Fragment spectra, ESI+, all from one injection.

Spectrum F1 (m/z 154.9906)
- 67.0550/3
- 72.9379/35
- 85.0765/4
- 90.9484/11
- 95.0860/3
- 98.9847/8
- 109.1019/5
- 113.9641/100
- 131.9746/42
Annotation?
Reads as inorganic or metal-containing ion. tR 675 s.

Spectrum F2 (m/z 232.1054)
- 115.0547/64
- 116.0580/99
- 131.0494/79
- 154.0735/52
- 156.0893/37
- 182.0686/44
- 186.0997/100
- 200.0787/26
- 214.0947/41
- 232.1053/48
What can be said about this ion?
Ion formula C14H15O3+; adduct and structure open. The selected precursor is its M+1 isotope peak. tR 678 s.

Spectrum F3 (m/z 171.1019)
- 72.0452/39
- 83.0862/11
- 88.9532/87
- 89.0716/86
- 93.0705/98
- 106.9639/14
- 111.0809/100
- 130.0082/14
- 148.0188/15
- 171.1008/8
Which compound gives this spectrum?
Ion C9H15O3+, likely [M+H]+ of C9H14O3; structure open. tR 679 s.

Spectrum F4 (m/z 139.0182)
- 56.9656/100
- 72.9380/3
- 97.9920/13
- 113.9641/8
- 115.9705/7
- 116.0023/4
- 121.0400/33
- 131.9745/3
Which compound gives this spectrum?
Probably not a sample metabolite as such: calcium adduct ion, CaC4H7N2O+. tR 682 s.

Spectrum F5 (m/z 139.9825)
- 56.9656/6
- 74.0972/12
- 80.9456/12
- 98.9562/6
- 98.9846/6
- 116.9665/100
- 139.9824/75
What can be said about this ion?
Reads as inorganic or metal-containing ion. tR 683 s.

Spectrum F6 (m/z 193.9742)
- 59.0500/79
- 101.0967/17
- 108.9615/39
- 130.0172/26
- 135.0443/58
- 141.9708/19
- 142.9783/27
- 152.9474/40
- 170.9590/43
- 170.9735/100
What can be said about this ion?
Formula: undetermined. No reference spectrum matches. tR 684 s.

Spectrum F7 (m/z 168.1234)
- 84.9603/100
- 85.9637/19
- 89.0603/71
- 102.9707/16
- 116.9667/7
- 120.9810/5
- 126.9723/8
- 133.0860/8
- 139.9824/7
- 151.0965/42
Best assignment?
Ion C6H18NO4+, likely [M+NH4]+ of C6H14O4; structure open. Some main peaks are unassigned, so the spectrum may be mixed. tR 685 s.

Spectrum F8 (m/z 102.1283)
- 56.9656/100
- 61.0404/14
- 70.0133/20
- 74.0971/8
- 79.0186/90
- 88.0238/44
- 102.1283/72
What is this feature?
Ion formula probably C6H16N+. The call may need more than this one scan. Some main peaks are unassigned, so the spectrum may be mixed. tR 687 s.

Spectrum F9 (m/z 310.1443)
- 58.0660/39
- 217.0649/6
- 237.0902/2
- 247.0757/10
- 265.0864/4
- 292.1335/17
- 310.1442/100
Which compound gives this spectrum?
Tentatively C[N+]1(C)CCc2cc3c(c4c2C1C(O)c1ccccc1-4)OCO3 (C19H20NO3, [M]+). tR 689 s.
Chance of each structure for C19H20NO3 [M]+: C[N+]1(C)CCc2cc3c(c4c2C1C(O)c1ccccc1-4)OCO3 (61%); other (39%)
Fragment ions: 58.0660: C3H8N+; 217.0649: C16H9O+; 247.0757: C17H11O2+; 265.0864: C17H13O3+; 292.1335: C19H18NO2+; 310.1442: C19H20NO3+ (precursor)

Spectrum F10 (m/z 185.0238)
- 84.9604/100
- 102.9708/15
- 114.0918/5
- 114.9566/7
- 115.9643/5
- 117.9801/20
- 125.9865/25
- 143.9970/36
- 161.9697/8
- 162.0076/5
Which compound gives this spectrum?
Reads as inorganic or metal-containing ion. tR 689 s.

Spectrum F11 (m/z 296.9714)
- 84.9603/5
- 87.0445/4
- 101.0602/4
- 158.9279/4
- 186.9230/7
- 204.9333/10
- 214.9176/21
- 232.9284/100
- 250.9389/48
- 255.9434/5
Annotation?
Reads as inorganic or metal-containing ion. tR 691 s.

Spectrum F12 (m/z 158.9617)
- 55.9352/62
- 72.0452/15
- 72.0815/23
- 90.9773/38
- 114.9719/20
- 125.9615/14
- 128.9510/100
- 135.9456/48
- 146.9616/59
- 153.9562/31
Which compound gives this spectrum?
Reads as inorganic or metal-containing ion. tR 692 s.

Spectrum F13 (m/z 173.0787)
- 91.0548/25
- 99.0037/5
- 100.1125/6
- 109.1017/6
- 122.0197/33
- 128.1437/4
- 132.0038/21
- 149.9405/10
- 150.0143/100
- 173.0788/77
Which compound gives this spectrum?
Ion formula C6H14NaO4+; adduct and structure open. Another ion of the same compound would help confirm this. Some main peaks are unassigned, so the spectrum may be mixed. tR 697 s.

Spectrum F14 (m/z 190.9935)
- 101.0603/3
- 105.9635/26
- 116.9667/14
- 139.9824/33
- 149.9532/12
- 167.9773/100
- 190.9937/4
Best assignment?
Reads as inorganic or metal-containing ion. tR 699 s.

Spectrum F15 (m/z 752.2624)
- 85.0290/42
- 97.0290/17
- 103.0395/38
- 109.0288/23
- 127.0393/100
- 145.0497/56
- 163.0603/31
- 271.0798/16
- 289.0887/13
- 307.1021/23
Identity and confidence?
Ion formula probably C31H46NO20+. tR 700 s.
Fragment ions: 85.0290: C4H5O2+; 97.0290: C5H5O2+; 103.0395: C4H7O3+; 109.0288: C6H5O2+; 127.0393: C6H7O3+; 145.0497: C6H9O4+; 163.0603: C6H11O5+; 307.1021: C12H19O9+

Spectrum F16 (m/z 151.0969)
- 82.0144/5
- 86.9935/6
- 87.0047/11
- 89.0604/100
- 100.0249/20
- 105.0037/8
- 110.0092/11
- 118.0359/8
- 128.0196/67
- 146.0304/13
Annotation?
[M+H]+ of C6H14O4, probably Triethylene glycol, OCCOCCOCCO. Some main peaks are unassigned, so the spectrum may be mixed. tR 701 s.

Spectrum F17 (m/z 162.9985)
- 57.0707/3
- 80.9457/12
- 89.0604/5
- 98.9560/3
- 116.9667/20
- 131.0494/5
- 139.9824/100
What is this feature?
Reads as inorganic or metal-containing ion. tR 707 s.

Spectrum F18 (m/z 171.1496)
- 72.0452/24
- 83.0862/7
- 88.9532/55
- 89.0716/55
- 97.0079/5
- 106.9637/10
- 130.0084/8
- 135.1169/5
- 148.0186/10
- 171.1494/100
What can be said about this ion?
Tentatively 3-Cyclohexyl-1,1-dimethylurea, CN(C)C(=O)NC1CCCCC1 (C9H18N2O, [M+H]+). tR 709 s.
Chance of each structure for C9H18N2O [M+H]+: 3-Cyclohexyl-1,1-dimethylurea, CN(C)C(=O)NC1CCCCC1 (52%); other (48%)
Fragment ions: 72.0452: C3H6NO+; 83.0862: C6H11+; 89.0716: C3H9N2O+; 171.1494: C9H19N2O+ (precursor)

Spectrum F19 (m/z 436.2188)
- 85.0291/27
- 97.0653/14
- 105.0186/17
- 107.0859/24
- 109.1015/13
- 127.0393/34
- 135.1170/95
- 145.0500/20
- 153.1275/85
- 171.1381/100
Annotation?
Ion C19H34NO10+, likely [M+NH4]+ of C19H30O10; structure open. A better scan would help confirm this. tR 711 s.
Chance of each structure for C19H30O10 [M+NH4]+: CC(C)C1=C(OC2OC(COC(=O)CC(=O)O)C(O)C(O)C2O)CC(C)(O)CC1 (6%); CC(C)C1=CC(OC2OC(COC(=O)CC(=O)O)C(O)C(O)C2O)C(C)(O)CC1 (5%); other (89%)
Fragment ions: 85.0291: C4H5O2+; 97.0653: C6H9O+; 105.0186: C3H5O4+; 107.0859: C8H11+; 109.1015: C8H13+; 127.0393: C6H7O3+; 135.1170: C10H15+; 145.0500: C6H9O4+; 153.1275: C10H17O+; 171.1381: C10H19O2+

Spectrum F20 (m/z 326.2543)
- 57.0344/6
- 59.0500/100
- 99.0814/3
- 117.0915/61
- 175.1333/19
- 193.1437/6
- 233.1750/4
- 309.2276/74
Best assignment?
[M+NH4]+ of C15H32O6, probably PPG (5), CC(O)COC(C)COC(C)COC(C)COC(C)CO. Likely class: Organooxygen compounds. tR 712 s.
Chance of each structure for C15H32O6 [M+NH4]+: PPG (5), CC(O)COC(C)COC(C)COC(C)COC(C)CO (70%); OCCCOCCCOCCCOCCCOCCCO (9%); CC(O)COCC(C)OC(C)COCC(C)OC(C)CO (3%); other (18%)
Fragment ions: 57.0344: C3H5O+; 59.0500: C3H7O+; 117.0915: C6H13O2+; 175.1333: C9H19O3+; 193.1437: C9H21O4+; 233.1750: C12H25O4+; 309.2276: C15H33O6+

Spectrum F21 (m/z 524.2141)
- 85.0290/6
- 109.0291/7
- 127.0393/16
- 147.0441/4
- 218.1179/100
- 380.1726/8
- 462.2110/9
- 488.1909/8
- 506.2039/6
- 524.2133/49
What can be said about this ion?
Fragments with one fitting formula: 127.0393 C6H7O3+, 109.0291 C6H5O2+, 85.0290 C4H5O2+. Formula: undetermined. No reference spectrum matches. tR 721 s.

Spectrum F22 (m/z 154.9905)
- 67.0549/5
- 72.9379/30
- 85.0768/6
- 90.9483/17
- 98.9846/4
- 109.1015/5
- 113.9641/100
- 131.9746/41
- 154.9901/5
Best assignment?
Reads as inorganic or metal-containing ion. tR 722 s.

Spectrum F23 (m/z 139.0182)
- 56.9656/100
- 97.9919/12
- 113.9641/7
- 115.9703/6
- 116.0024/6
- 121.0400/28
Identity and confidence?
Probably not a sample metabolite as such: calcium adduct ion, CaC4H7N2O+. tR 723 s.

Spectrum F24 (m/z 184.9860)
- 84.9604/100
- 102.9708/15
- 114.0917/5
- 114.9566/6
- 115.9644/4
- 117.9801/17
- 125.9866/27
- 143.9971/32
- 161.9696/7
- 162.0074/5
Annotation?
Reads as inorganic or metal-containing ion. tR 726 s.

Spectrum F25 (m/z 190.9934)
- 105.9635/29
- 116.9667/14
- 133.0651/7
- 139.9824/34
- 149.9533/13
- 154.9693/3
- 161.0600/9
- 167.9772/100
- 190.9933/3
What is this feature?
Reads as inorganic or metal-containing ion. tR 734 s.

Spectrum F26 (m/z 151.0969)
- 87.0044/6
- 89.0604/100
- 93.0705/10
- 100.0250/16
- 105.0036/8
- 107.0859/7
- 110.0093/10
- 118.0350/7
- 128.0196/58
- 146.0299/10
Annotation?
[M+H]+ of C6H14O4, probably Triethylene glycol, OCCOCCOCCO. Likely class: Organooxygen compounds. tR 736 s.
Chance of each structure for C6H14O4 [M+H]+: Triethylene glycol, OCCOCCOCCO (80%); other (20%)
Fragment ions: 89.0604: C4H9O2+

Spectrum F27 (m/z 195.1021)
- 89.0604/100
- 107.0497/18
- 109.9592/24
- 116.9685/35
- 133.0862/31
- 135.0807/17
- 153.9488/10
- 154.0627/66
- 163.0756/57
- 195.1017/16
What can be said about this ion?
[M+H]+ of C11H14O3; a weak lead is Methoxyeugenol, C=CCc1cc(OC)c(O)c(OC)c1 or something close to it. Likely class: Phenols. tR 737 s.
Chance of each structure for C11H14O3 [M+H]+: Methoxyeugenol, C=CCc1cc(OC)c(O)c(OC)c1 (19%); 2,5-Dimethoxy-4-(2-propenyl)phenol, C=CCc1cc(OC)c(O)cc1OC (11%); C=CCc1cc(O)c(OC)c(OC)c1 (5%); other (65%)
Fragment ions: 107.0497: C7H7O+; 135.0807: C9H11O+; 154.0627: C8H10O3+•; 163.0756: C10H11O2+; 195.1017: C11H15O3+ (precursor)

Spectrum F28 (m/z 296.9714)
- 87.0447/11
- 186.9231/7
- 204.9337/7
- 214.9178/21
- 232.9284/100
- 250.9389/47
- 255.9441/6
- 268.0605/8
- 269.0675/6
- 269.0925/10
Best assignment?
Reads as inorganic or metal-containing ion. tR 743 s.

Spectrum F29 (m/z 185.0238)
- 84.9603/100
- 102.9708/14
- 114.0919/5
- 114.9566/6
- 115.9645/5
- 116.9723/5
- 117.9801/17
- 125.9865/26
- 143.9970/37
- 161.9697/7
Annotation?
Reads as inorganic or metal-containing ion. tR 748 s.

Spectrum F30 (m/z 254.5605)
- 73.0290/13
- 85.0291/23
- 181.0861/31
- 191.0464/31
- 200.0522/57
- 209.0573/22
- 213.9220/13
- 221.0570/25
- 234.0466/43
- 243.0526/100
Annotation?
Formula: undetermined. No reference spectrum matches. tR 750 s.

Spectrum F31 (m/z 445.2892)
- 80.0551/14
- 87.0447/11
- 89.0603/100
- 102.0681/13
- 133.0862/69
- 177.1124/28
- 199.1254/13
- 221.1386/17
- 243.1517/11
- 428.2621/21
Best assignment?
Mass differences fit NH3 to 428.2621. Fragments with one fitting formula: 133.0862 C6H13O3+, 89.0603 C4H9O2+. Candidate ion formulas, none certain: C20H42N2NaO7+ (score 0.11, explains 57%). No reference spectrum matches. tR 750 s.

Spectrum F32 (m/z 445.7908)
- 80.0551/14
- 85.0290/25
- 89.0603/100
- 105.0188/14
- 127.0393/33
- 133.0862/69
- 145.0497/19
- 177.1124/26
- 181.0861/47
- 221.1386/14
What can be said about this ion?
Fragments with one fitting formula: 145.0497 C6H9O4+, 133.0862 C6H13O3+, 127.0393 C6H7O3+, 105.0188 C3H5O4+, 89.0603 C4H9O2+, 85.0290 C4H5O2+. Formula: undetermined. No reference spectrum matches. tR 751 s.

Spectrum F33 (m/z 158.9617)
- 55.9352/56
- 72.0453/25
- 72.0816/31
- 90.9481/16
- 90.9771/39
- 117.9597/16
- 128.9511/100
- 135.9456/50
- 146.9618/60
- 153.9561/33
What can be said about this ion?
Reads as inorganic or metal-containing ion. A better scan would help confirm this. tR 753 s.

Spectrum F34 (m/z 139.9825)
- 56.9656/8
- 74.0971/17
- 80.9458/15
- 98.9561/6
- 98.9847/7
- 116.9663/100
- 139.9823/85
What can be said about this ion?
Reads as inorganic or metal-containing ion. tR 753 s.

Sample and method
Source: Piper sarmentosum
Instrument: Q Exactive
Material: stem
Study: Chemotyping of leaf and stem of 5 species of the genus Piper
Tags: piper
